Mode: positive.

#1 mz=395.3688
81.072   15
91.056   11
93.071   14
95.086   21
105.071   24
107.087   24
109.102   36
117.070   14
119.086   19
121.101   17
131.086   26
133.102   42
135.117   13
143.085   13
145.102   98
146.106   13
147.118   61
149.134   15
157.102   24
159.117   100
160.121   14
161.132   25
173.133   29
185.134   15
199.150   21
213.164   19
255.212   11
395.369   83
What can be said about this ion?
Best ion formula, uncertain: C29H47+. Likely class: Steroids and steroid derivatives. It comes off at 9.2 min.
Annotated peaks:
81.072: C6H9+
91.056: C7H7+
93.071: C7H9+
95.086: C7H11+
105.071: C8H9+
107.087: C8H11+
109.102: C8H13+
117.070: C9H9+
119.086: C9H11+
121.101: C9H13+
131.086: C10H11+
133.102: C10H13+
135.117: C10H15+
143.085: C11H11+
145.102: C11H13+
147.118: C11H15+
149.134: C11H17+
157.102: C12H13+
159.117: C12H15+
161.132: C12H17+
173.133: C13H17+
185.134: C14H17+
199.150: C15H19+
213.164: C16H21+
255.212: C19H27+
395.369: C29H47+ precursor
Ranked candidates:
Ikshusterol, CCC(CCC(C)C1CCC2C3C(O)C=C4CC(O)CCC4(C)C3CCC12C)C(C)C as [M+H-2H2O]+ 0.19
Stigmast-4-ene-3,6-diol, CCC(CCC(C)C1CCC2C3CC(O)C4=CC(O)CCC4(C)C3CCC12C)C(C)C as [M+H-2H2O]+ 0.04
CCC(CCC(C)C1CCC2C3C=CC4=CC=CCC4(C)C3CCC12C)C(C)C as [M+H]+ 0.04
not listed 0.73

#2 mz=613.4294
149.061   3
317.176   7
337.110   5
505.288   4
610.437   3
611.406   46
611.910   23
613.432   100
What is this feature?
Ion formula C32H62NaO9+; adduct and structure open. This ion alone may not settle the call. It comes off at 8.5 min.

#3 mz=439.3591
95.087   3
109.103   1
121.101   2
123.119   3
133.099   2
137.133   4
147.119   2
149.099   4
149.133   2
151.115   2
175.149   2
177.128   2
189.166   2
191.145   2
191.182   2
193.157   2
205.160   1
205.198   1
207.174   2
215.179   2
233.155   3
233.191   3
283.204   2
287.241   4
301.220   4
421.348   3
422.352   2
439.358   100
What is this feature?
Ion C30H47O2+, likely [M+H]+ of C30H46O2; structure open. Likely class: Prenol lipids. This scan alone may not settle the call. It comes off at 9.1 min.
Annotated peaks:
95.087: C7H11+
109.103: C8H13+
121.101: C9H13+
123.119: C9H15+
137.133: C10H17+
149.133: C11H17+
175.149: C13H19+
177.128: C12H17O+
189.166: C14H21+
191.145: C13H19O+
191.182: C14H23+
193.157: C13H21O+
205.160: C14H21O+
205.198: C15H25+
207.174: C14H23O+
215.179: C16H23+
233.155: C15H21O2+
233.191: C16H25O+
283.204: C20H27O+
301.220: C20H29O2+
421.348: C30H45O+ loss of H2O
439.358: C30H47O2+ precursor
Ranked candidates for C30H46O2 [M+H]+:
CC1(CO)CCC2(C)CCC3(C)C(=CC(=O)C4C5(C)CC=CC(C)(C)C5CCC43C)C2C1 0.06
CC1CCC2(C)CCC3(C)C(=CC(=O)C4C5(C)CCC(=O)C(C)(C)C5CCC43C)C2C1C 0.05
Olean-12-ene-3,11-dione, CC1(C)CCC2(C)CCC3(C)C(=CC(=O)C4C5(C)CCC(=O)C(C)(C)C5CCC43C)C2C1 0.05
not listed 0.84

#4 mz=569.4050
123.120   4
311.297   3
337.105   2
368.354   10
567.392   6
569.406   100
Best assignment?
Best ion formula, uncertain: C30H58NaO8+. This ion alone may not settle the call. It comes off at 8.5 min.

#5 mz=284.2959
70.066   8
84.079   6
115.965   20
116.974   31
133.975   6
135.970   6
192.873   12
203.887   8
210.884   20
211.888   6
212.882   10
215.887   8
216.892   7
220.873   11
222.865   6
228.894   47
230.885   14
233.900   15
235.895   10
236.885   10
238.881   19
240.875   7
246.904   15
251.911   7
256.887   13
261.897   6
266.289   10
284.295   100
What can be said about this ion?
Reads as inorganic or metal-containing ion. It comes off at 9.3 min.

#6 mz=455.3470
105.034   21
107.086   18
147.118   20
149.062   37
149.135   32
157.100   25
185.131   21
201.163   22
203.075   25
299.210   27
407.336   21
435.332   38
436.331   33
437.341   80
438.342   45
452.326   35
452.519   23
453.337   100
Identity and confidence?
Formula candidates: C25H47N2O5+, score 0.13. It comes off at 8.5 min.

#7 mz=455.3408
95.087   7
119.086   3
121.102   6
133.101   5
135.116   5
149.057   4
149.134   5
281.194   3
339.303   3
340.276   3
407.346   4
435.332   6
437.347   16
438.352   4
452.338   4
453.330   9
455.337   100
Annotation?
Mass differences fit HF to 435.332. Fragments with one fitting formula: 149.134 C11H17+, 121.102 C9H13+, 95.087 C7H11+. It comes off at 8.4 min.

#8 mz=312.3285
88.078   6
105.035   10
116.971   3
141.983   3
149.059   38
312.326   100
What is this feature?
Ion formula C20H42NO+; adduct and structure open. This scan alone may not settle the call. It comes off at 9.1 min.

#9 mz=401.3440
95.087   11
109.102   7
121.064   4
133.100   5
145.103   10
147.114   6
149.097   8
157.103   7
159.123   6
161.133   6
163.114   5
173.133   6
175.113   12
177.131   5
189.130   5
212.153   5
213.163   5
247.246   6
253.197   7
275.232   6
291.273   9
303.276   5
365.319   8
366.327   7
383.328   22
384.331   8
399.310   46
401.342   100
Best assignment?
Ion C27H45O2+, likely [M+H]+ of C27H44O2; structure open. Likely class: Steroids and steroid derivatives. This scan alone may not settle the call. It comes off at 8.9 min.
Annotated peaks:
95.087: C7H11+
109.102: C8H13+
121.064: C8H9O+
133.100: C10H13+
145.103: C11H13+
149.097: C10H13O+
157.103: C12H13+
161.133: C12H17+
163.114: C11H15O+
173.133: C13H17+
175.113: C12H15O+
189.130: C13H17O+
213.163: C16H21+
365.319: C27H41+ loss of 2 H2O
383.328: C27H43O+ loss of H2O
401.342: C27H45O2+ precursor
Ranked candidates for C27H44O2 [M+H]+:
7-Oxocholesterol, CC(C)CCCC(C)C1CCC2C3C(=O)C=C4CC(O)CCC4(C)C3CCC12C 0.30
CC(C)CCCC(C)C1CCC2C3C(=O)C=C4CCCC(O)C4(C)C3CCC12C 0.06
alfacalcidol, C=C1C(=CC=C2CCCC3(C)C2CCC3C(C)CCCC(C)C)CC(O)CC1O 0.05
CC(C)CCCC(C)C1CCC2C3CCC45OC4C(=O)CCC5(C)C3CCC12C 0.05
CC(C)CCCC(C)C1CCC2C3C(O)CC4=CCC(=O)CC4(C)C3CCC12C 0.05
not listed 0.49

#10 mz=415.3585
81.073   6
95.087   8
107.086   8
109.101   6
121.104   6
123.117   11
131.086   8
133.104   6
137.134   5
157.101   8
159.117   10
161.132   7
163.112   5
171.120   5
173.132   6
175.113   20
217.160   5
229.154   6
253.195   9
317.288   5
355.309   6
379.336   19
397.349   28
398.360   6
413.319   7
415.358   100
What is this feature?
Ion C28H47O2+, likely [M+H]+ of C28H46O2; structure open. Likely class: Steroids and steroid derivatives. This scan alone may not settle the call. It comes off at 9.1 min.
Annotated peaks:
95.087: C7H11+
107.086: C8H11+
109.101: C8H13+
123.117: C9H15+
131.086: C10H11+
137.134: C10H17+
157.101: C12H13+
159.117: C12H15+
161.132: C12H17+
163.112: C11H15O+
173.132: C13H17+
175.113: C12H15O+
217.160: C15H21O+
317.288: C22H37O+ loss of C6H10O
379.336: C28H43+ loss of 2 H2O
397.349: C28H45O+ loss of H2O
415.358: C28H47O2+ precursor
Ranked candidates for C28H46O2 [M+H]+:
CC(C)C(C)CCC(C)C1CCC2C3C(C=O)=C4CC(O)CCC4(C)C3CCC12C 0.07
7-Ketocampesterol, CC(C)C(C)CCC(C)C1CCC2C3C(=O)C=C4CC(O)CCC4(C)C3CCC12C 0.05
CC(C)CCCC(C)C1CCC2C3C(O)C=C4CC(=O)C(C)CC4(C)C3CCC12C 0.03
not listed 0.85

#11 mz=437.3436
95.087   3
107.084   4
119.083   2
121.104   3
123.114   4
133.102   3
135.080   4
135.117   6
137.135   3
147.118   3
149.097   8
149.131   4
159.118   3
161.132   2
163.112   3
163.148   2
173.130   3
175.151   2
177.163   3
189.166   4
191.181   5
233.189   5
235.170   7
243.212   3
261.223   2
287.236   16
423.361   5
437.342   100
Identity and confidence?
Ion formula C30H45O2+; adduct and structure open. Likely class: Prenol lipids. This scan alone may not settle the call. It comes off at 8.9 min.
Annotated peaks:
95.087: C7H11+
107.084: C8H11+
133.102: C10H13+
135.080: C9H11O+
135.117: C10H15+
137.135: C10H17+
147.118: C11H15+
149.097: C10H13O+
159.118: C12H15+
161.132: C12H17+
163.112: C11H15O+
163.148: C12H19+
177.163: C13H21+
189.166: C14H21+
191.181: C14H23+
233.189: C16H25O+
235.170: C15H23O2+
243.212: C18H27+
261.223: C18H29O+
287.236: C20H31O+
437.342: C30H45O2+ precursor
Ranked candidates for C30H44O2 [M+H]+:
CC1CCC2(C)CCC3(C)C(=CC(=O)C4C5(C)C=CC(=O)C(C)(C)C5CCC43C)C2C1C (in silico) 0.05
CC1(C)CCC2(C)CCC3(C)C(=CC(=O)C4C5(C)C=CC(=O)C(C)(C)C5CCC43C)C2C1 (in silico) 0.05
not listed 0.90

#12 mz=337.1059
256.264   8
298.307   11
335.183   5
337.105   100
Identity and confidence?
Best ion formula, uncertain: C18H18NaO5+. This scan alone may not settle the call. It comes off at 9.1 min.

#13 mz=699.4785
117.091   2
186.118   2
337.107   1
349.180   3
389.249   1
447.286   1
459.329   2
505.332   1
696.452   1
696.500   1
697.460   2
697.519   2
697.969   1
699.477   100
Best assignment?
Best ion formula, uncertain: C38H69NO8P+. The selected precursor is its M+1 isotope peak. It comes off at 9.0 min.

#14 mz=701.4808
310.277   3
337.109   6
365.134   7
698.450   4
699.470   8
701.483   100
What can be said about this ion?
Best ion formula, uncertain: C36H70NaO11+. This scan alone may not settle the call. It comes off at 8.5 min.

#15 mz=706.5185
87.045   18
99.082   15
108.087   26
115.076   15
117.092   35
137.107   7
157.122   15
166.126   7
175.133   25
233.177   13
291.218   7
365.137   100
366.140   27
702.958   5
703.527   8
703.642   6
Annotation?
Best ion formula, uncertain: C41H73NO6P+. This ion alone may not settle the call. It comes off at 9.2 min.

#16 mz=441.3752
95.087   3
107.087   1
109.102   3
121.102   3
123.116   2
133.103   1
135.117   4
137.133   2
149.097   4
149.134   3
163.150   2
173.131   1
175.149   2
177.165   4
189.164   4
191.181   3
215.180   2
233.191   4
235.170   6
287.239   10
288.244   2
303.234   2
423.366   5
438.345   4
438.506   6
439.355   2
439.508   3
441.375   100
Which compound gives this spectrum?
Likely 11-oxo-alpha-amyrin, CC1CCC2(C)CCC3(C)C(=CC(=O)C4C5(C)CCC(O)C(C)(C)C5CCC43C)C2C1C or a close isomer (C30H48O2, [M+H]+). It comes off at 8.9 min.
Annotated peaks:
95.087: C7H11+
107.087: C8H11+
109.102: C8H13+
121.102: C9H13+
123.116: C9H15+
133.103: C10H13+
135.117: C10H15+
137.133: C10H17+
149.097: C10H13O+
149.134: C11H17+
163.150: C12H19+
173.131: C13H17+
175.149: C13H19+
177.165: C13H21+
189.164: C14H21+
191.181: C14H23+
215.180: C16H23+
233.191: C16H25O+
235.170: C15H23O2+
287.239: C20H31O+
303.234: C20H31O2+
423.366: C30H47O+ loss of H2O
441.375: C30H49O2+ precursor
Ranked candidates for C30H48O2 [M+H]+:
11-oxo-alpha-amyrin, CC1CCC2(C)CCC3(C)C(=CC(=O)C4C5(C)CCC(O)C(C)(C)C5CCC43C)C2C1C 0.11
11-oxo-beta-amyrin, CC1(C)CCC2(C)CCC3(C)C(=CC(=O)C4C5(C)CCC(O)C(C)(C)C5CCC43C)C2C1 0.07
not listed 0.82

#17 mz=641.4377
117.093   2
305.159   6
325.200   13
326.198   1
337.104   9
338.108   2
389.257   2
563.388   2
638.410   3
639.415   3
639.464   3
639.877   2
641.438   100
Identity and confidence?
Mass differences fit C6H6 to 563.388. Fragments with one fitting formula: 117.093 C6H13O2+. It comes off at 8.6 min.

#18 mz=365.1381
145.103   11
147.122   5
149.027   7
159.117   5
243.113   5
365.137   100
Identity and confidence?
Best ion formula, uncertain: C20H22NaO5+. This scan alone may not settle the call. It comes off at 8.8 min.
Annotated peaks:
145.103: C11H13+
159.117: C12H15+
365.137: C20H22NaO5+ precursor

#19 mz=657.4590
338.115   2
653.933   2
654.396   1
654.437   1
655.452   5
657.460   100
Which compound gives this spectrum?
Best ion formula, uncertain: C34H66NaO10+. This scan alone may not settle the call. It comes off at 8.5 min.

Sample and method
Species: Homo sapiens
Acquired on: maXis
Preparation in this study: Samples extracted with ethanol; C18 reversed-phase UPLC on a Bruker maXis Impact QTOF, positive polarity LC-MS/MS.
Method: C18 RP-UPLC maXis Impact positive mode
Clinical group: healthy late preterm infant
Material: skin swab
MassIVE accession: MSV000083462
